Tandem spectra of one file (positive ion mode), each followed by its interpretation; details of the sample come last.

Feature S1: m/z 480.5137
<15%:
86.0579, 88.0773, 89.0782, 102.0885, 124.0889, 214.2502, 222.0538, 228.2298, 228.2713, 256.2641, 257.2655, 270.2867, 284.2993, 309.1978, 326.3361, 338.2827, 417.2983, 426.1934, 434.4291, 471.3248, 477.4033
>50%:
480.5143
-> Best ion formula, uncertain: C32H66NO+. Elutes at 605 s.

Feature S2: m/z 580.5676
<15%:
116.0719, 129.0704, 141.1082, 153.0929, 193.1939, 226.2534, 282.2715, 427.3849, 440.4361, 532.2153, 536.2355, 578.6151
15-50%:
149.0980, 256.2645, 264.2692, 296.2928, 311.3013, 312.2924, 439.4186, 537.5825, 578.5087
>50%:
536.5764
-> Best ion formula, uncertain: C37H74NO3+. Elutes at 672 s.

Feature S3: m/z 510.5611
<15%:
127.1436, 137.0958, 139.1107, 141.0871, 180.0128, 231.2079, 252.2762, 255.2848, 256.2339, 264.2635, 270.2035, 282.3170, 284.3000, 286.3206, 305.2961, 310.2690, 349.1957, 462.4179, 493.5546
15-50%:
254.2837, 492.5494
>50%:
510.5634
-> Best ion formula, uncertain: C34H72NO+. Elutes at 555 s.

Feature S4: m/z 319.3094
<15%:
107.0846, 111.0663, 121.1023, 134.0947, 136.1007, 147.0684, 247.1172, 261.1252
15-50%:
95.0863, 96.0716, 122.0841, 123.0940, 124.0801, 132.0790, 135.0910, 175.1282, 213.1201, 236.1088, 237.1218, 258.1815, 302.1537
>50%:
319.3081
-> Fragments with one fitting formula: 111.0663 C4H7N4+, 95.0863 C7H11+. Elutes at 652 s.

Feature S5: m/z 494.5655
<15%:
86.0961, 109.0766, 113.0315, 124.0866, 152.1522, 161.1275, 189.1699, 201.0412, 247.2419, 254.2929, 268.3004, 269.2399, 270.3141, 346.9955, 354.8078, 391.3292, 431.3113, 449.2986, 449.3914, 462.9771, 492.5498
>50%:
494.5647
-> Best ion formula, uncertain: C34H72N+. A better scan would help confirm this. Elutes at 607 s.

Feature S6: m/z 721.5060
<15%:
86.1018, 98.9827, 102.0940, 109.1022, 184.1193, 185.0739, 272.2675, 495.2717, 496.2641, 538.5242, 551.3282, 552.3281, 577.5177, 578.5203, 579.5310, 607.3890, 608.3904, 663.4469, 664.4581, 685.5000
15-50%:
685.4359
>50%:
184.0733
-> Best ion formula, uncertain: C44H70N2O4P+. Another ion of the same compound would help confirm this. Elutes at 689 s.
Fragment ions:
496.2641: C29H39NO4P+
551.3282: C34H48O4P+
578.5203: C39H66N2O+•
607.3890: C38H56O4P+
608.3904: C37H55NO4P+

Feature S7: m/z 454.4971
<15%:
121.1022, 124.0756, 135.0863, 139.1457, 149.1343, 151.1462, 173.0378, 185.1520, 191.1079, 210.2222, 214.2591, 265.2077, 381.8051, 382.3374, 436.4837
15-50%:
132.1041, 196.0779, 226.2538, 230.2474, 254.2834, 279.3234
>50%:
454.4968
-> Best ion formula, uncertain: C30H64NO+. A better scan would help confirm this. Elutes at 591 s.

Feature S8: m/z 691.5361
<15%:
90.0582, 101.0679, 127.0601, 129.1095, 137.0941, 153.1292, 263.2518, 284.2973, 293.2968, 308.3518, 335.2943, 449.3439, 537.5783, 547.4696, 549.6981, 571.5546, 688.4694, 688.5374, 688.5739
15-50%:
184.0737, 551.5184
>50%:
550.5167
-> Best ion formula, uncertain: C37H76N2O7P+. A better scan would help confirm this. Elutes at 661 s.

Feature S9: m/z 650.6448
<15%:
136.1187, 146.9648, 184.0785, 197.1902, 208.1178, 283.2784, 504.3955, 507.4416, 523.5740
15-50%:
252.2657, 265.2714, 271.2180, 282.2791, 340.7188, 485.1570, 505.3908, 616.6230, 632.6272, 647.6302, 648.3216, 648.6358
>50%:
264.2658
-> Best ion formula, uncertain: C42H84NO3+. Some main peaks are unassigned, so the spectrum may be mixed. Elutes at 617 s.

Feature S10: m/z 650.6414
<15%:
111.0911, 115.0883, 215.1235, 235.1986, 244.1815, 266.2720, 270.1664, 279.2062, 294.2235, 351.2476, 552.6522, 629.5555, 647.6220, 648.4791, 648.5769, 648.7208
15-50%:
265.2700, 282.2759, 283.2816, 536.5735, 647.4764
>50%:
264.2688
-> Best ion formula, uncertain: C42H84NO3+. A better scan would help confirm this. Elutes at 662 s.

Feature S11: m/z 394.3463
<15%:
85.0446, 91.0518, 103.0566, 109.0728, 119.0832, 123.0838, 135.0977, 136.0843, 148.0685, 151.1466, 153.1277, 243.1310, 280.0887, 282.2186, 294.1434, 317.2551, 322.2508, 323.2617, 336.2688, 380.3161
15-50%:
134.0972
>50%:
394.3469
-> Ion formula C28H44N+; adduct and structure open. A better scan would help confirm this. Elutes at 655 s.

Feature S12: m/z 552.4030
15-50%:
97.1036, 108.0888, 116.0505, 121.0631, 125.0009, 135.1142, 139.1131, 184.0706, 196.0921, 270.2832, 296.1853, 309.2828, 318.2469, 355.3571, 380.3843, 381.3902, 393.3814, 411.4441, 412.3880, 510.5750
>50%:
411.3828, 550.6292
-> Best ion formula, uncertain: C28H59NO7P+. Elutes at 555 s.

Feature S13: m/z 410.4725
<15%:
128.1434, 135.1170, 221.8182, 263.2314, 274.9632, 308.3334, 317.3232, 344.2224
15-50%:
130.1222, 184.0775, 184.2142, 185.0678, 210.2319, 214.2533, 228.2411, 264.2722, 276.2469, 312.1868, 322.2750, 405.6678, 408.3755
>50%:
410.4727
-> Best ion formula, uncertain: C28H60N+. A better scan would help confirm this. Some main peaks are unassigned, so the spectrum may be mixed. Elutes at 681 s.

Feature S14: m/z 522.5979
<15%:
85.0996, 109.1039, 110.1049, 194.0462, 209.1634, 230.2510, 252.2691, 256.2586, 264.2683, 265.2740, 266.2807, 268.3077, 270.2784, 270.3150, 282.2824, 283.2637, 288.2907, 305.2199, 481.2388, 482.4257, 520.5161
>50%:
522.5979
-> Best ion formula, uncertain: C36H76N+. Elutes at 551 s.

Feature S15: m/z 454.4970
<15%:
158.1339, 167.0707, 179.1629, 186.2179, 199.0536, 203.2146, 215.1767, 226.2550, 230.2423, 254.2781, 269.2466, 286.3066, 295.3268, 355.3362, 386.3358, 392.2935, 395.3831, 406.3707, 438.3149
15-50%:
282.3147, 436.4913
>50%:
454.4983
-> Best ion formula, uncertain: C30H64NO+. A better scan would help confirm this. Elutes at 625 s.

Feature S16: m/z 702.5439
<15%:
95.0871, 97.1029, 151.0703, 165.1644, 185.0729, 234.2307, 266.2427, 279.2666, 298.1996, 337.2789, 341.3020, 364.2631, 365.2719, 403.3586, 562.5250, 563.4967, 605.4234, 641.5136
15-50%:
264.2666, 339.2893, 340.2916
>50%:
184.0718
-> Best ion formula, uncertain: C39H77NO7P+. Elutes at 668 s.

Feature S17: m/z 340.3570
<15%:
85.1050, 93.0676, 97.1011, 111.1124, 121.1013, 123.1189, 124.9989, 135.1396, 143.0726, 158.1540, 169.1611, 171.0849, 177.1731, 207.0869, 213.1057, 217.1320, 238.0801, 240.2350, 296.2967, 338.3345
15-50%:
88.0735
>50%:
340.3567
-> Fragments with one fitting formula: 121.1013 C9H13+, 97.1011 C7H13+. Elutes at 619 s.

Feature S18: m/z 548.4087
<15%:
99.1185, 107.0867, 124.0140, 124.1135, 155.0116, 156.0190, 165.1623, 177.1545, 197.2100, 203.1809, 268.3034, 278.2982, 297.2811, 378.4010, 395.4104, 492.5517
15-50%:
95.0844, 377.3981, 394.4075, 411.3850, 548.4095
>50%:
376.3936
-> Best ion formula, uncertain: C29H59NO6P+. Elutes at 558 s.
Fragment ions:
155.0116: C3H8O5P+
376.3936: C26H50N+
411.3850: C26H51O3+
548.4095: precursor

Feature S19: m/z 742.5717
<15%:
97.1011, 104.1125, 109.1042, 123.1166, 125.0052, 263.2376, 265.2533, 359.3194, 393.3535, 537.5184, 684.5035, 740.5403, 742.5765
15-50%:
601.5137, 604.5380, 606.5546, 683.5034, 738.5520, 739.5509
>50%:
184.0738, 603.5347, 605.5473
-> Best ion formula, uncertain: C42H81NO7P+. Elutes at 666 s.
Fragment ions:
97.1011: C7H13+
123.1166: C9H15+
263.2376: C18H31O+
265.2533: C18H33O+
393.3535: C29H45+
603.5347: C39H71O4+
683.5034: C39H72O7P+ (C3H9N lost)
742.5765: precursor

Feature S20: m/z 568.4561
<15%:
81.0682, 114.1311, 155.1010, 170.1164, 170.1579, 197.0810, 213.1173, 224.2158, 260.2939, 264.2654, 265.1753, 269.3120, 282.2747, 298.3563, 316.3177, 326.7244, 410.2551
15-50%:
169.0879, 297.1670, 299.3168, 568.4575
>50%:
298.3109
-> Best ion formula, uncertain: C33H62NO6+. A better scan would help confirm this. Elutes at 546 s.
Fragment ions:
197.0810: C10H13O4+
298.3109: C19H40NO+
568.4575: precursor

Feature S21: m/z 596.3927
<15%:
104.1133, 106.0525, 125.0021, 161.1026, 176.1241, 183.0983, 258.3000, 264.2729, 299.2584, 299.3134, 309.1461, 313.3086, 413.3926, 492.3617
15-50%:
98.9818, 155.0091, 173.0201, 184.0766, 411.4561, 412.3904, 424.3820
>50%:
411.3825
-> Probably LPS 23:0, C29H58NO9P, as [M+H]+. Elutes at 572 s.
Fragment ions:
299.2584: C18H35O3+
309.1461: C13H26O6P+
411.3825: C26H51O3+
411.4561: C28H59O+

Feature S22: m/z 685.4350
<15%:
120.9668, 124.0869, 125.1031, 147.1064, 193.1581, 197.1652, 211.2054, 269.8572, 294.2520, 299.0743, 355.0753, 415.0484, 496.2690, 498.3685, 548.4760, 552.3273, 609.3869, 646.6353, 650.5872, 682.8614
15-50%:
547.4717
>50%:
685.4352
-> Ion formula C42H63NaO4P+; adduct and structure open. Another ion of the same compound would help confirm this. Elutes at 688 s.

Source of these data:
Organism: Homo sapiens sputum microbiota
MS platform: maXis
Sample metadata: treatment: sputum alone (no food); material: cystic fibrosis sputum
Study: CF Sputum vs. Food
Accession: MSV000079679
